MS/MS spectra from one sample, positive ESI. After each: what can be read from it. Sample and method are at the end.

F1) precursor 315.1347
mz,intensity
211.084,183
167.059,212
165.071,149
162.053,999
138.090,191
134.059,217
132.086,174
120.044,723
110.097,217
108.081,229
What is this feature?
Fragment formulas: 134.059 C8H8NO+, 120.044 C7H6NO+, 110.097 C7H12N+, 108.081 C7H10N+. Ion formula probably C17H19N2O4+. Estimated probability 0.57. tR 4.0 min.

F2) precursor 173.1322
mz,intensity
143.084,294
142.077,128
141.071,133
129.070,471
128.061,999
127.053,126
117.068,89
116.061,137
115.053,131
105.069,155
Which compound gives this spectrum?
Neutral losses: C5H8 to 105.069. Main product ions: 143.084 C11H11+, 129.070 C10H9+. Ion formula C13H17+; adduct and structure open. tR 3.5 min.

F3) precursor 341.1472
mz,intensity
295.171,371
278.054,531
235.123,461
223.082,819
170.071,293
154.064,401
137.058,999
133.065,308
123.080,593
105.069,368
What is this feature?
Small ions: 105.069 C8H9+. tR 4.1 min.

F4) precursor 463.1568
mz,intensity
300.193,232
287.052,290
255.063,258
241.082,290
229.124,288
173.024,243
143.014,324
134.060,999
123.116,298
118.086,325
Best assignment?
Small ions: 123.116 C9H15+, 118.086 C5H12NO2+. tR 4.3 min.

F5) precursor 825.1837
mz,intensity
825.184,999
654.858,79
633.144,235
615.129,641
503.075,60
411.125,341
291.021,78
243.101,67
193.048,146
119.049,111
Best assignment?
Ion formula probably C37H38NaO20+. Estimated probability 0.57. tR 3.4 min.

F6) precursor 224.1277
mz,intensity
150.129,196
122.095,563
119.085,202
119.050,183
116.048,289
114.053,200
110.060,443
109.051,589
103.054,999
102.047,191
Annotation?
Fragments: 122.095 C8H12N+, 119.085 C9H11+, 119.050 C8H7O+, 116.048 C8H6N+, 110.060 C6H8NO+, 103.054 C8H7+. Ion formula probably C12H18NO3+. Estimated probability 0.71. tR 3.7 min.

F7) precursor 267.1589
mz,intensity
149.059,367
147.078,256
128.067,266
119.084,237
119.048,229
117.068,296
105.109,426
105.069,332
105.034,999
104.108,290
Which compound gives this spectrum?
Fragments: 149.059 C9H9O2+, 105.034 C7H5O+. Ion C15H23O4+, likely [M+H]+ of C15H22O4; structure open. Some main peaks are unassigned, so the spectrum may be mixed. tR 3.7 min.

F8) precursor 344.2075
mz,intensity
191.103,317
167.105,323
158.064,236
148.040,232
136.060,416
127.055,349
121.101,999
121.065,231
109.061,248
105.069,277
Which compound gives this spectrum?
Small ions: 121.101 C9H13+, 105.069 C8H9+. tR 4.1 min.

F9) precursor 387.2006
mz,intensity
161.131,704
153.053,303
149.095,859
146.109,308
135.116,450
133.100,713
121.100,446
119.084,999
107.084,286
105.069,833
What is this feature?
Small ions: 105.069 C8H9+. tR 3.9 min.

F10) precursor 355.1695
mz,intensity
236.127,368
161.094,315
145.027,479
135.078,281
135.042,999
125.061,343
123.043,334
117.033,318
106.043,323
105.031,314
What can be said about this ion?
Unassigned. tR 4.1 min.

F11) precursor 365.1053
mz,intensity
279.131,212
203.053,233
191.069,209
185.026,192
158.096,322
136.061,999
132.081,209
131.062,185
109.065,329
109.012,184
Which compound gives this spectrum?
Neutral losses: C6H10O5 to 203.053. Small ions: 158.096 C11H12N+, 132.081 C9H10N+, 109.065 C7H9O+. tR 4.1 min.

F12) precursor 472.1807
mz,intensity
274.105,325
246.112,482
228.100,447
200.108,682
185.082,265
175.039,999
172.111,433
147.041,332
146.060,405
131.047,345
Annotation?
Fragment formulas: 246.112 C14H16NO3+, 228.100 C14H14NO2+, 175.039 C10H7O3+. Ion formula probably C21H30NO11+. Estimated probability 0.57. tR 3.4 min.

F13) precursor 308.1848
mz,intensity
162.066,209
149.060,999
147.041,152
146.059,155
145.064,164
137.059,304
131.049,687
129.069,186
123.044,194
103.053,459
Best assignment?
Assigned ions: 149.060 C9H9O2+, 131.049 C9H7O+, 103.053 C8H7+. Ion C17H26NO4+, likely [M+H]+ of C17H25NO4; structure open. Estimated probability 0.86. tR 3.9 min.

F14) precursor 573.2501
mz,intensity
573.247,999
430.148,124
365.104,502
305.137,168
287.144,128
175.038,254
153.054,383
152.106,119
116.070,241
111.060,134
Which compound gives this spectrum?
Small ions: 116.070 C5H10NO2+. tR 4.1 min.

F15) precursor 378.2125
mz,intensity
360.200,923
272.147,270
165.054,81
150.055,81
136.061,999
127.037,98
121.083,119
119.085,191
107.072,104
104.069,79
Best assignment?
Neutral losses: H2O to 360.200. Small ions: 119.085 C9H11+, 104.069 C4H10NO2+. tR 3.8 min.

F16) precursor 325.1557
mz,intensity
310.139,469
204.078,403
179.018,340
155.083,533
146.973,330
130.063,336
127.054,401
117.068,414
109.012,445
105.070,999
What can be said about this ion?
Small ions: 127.054 C10H7+, 105.070 C8H9+. tR 3.7 min.

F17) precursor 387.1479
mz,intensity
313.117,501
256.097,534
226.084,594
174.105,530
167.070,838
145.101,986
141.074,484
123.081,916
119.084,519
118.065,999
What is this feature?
Small ions: 145.101 C11H13+, 123.081 C8H11O+, 118.065 C8H8N+. Ranked ion formulas (unconfirmed): C19H23N4O3S+ (score 0.44, explains 95%). tR 4.1 min.

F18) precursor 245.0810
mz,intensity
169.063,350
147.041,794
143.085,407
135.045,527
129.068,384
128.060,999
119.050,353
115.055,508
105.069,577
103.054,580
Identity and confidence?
Assigned ions: 143.085 C11H11+, 135.045 C8H7O2+, 129.068 C10H9+, 115.055 C9H7+, 105.069 C8H9+, 103.054 C8H7+. Ion C14H13O4+, likely [M+H]+ of C14H12O4; structure open. Estimated probability 0.83. tR 4.3 min.

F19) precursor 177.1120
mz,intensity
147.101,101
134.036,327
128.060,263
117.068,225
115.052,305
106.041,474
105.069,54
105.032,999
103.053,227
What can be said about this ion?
Neutral losses: CH2O to 147.101. tR 3.6 min.

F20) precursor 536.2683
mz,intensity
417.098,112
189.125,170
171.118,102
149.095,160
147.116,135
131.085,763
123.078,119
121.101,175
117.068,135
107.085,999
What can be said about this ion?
Small ions: 121.101 C9H13+, 107.085 C8H11+. tR 3.7 min.

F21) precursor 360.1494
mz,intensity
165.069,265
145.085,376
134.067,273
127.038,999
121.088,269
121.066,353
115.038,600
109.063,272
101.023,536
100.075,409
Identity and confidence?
Small ions: 101.023 C4H5O3+. tR 4.2 min.

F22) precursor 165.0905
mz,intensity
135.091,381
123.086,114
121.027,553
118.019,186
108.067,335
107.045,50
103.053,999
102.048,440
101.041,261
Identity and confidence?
Fragments: 121.027 C7H5O2+, 103.053 C8H7+. Ion C10H13O2+, likely [M+H]+ of C10H12O2; structure open. tR 3.3 min.

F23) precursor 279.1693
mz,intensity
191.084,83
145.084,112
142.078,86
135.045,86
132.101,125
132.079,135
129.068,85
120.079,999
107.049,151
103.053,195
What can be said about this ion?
Peaks explained: 132.079 C9H10N+, 120.079 C8H10N+, 107.049 C7H7O+, 103.053 C8H7+. Ion C15H23N2O3+, likely [M+H]+ of C15H22N2O3; structure open. Class: Carboxylic acids and derivatives. Estimated probability 0.87. tR 4.2 min.

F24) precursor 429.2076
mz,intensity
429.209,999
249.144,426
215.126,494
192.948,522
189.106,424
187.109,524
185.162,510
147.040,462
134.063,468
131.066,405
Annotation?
Neutral losses: C6H12O6 to 249.144. tR 3.4 min.

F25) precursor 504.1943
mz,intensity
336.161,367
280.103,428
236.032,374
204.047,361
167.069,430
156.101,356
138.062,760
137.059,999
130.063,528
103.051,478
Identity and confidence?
No confident match or formula. tR 3.8 min.

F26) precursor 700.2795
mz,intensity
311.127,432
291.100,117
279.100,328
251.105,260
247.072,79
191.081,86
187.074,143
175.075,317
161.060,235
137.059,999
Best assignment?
Fragments: 311.127 C19H19O4+, 279.100 C18H15O3+, 137.059 C8H9O2+. [M+NH4]+ of C32H42O16; a weak lead is COc1cc(C2Oc3c(OC)cc(C=CCOC4OC(CO)C(O)C(O)C4O)cc3C2CO)ccc1OC1OC(CO)C(O)C(O)C1O or something close to it. Class: 2-arylbenzofuran flavonoids. Estimated probability 0.52. tR 4.3 min.

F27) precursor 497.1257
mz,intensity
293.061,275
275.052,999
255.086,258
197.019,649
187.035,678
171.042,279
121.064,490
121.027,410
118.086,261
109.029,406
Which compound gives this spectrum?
Main product ions: 197.019 C10H6NaO3+, 187.035 C9H8NaO3+. Ion formula probably C20H26NaO13+. Estimated probability 0.72. tR 3.4 min.

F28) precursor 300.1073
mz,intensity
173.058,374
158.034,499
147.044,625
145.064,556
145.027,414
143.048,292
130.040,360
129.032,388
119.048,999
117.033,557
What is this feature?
Ranked ion formulas (unconfirmed): C13H18NO7+ (score 0.79, explains 85%). Assuming C13H18NO7+: fragment formulas: 147.044 C9H7O2+, 119.048 C8H7O+, 117.033 C8H5O+. tR 4.0 min.

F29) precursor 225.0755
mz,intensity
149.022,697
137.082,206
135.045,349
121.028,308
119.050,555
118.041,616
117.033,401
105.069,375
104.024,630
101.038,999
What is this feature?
Ion C11H13O5+, likely [M+H]+ of C11H12O5; structure open. This scan alone may not settle the call. Estimated probability 0.93. tR 3.5 min.
Possible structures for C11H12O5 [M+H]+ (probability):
- Sinapic acid, COc1cc(C=CC(=O)O)cc(OC)c1O (27%)
- 3-(3-hydroxy-4,5-dimethoxyphenyl)prop-2-enoic acid, COc1cc(C=CC(=O)O)cc(O)c1OC (7%)
- 2-acetyl-3,5-dimethoxybenzoic acid, COc1cc(OC)c(C(C)=O)c(C(=O)O)c1 (4%)
- other (62%)

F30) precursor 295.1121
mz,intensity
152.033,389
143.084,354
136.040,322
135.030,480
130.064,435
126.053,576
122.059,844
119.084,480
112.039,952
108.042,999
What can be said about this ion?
Small ions: 112.039 C5H6NO2+. tR 3.7 min.

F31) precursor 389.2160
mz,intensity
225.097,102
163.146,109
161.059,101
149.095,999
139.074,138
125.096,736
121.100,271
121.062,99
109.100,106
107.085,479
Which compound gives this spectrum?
Ion C19H33O8+, likely [M+H]+ of C19H32O8; structure open. Estimated probability 0.87. tR 3.6 min.

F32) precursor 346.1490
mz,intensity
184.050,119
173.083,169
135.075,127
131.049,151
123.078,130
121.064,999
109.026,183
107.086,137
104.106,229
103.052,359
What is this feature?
Small ions: 107.086 C8H11+, 104.106 C5H14NO+. Possible markers: 104.106 (choline). tR 3.4 min.

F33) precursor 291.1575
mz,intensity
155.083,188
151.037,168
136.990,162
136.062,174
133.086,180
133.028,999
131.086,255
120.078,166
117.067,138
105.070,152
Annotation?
Ion formula probably C17H23O4+. This ion alone may not settle the call. Estimated probability 0.57. tR 4.2 min.

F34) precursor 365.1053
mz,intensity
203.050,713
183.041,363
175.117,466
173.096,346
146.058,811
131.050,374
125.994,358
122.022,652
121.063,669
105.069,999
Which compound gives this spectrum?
Neutral losses: C6H10O5 to 203.050. Small ions: 105.069 C8H9+. tR 3.3 min.

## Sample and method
Species: Oldenlandia diffusa
Acquired on: 6545 Q-TOF LC/MS
Preparation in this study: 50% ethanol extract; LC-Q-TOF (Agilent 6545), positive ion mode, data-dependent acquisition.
Extract: 50% ethanol
Material: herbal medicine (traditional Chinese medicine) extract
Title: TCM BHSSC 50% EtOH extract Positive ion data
